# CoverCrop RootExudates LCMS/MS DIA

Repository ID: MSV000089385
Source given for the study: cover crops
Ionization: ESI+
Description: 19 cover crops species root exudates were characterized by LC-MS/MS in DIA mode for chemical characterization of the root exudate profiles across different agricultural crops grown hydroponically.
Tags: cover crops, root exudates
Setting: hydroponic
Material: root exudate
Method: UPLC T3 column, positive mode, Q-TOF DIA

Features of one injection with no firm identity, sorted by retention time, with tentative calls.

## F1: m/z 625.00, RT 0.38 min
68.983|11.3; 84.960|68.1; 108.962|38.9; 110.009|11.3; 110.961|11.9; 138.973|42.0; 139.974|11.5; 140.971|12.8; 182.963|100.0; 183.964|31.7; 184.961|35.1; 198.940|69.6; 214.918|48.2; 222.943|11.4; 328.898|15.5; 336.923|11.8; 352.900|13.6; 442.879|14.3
Likely inorganic or metal-containing ion. Confidence 0.80.

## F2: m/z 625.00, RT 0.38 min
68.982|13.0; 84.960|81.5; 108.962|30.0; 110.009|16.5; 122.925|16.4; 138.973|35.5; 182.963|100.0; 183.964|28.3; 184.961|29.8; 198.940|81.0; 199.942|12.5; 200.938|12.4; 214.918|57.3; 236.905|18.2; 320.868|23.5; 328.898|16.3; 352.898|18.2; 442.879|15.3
Likely inorganic or metal-containing ion. Confidence 0.80.

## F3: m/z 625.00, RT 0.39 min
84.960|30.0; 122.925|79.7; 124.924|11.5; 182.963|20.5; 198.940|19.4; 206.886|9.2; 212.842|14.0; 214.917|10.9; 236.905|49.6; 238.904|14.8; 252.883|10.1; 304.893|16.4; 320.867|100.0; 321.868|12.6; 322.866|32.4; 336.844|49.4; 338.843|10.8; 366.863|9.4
Likely inorganic or metal-containing ion. Confidence 0.80.
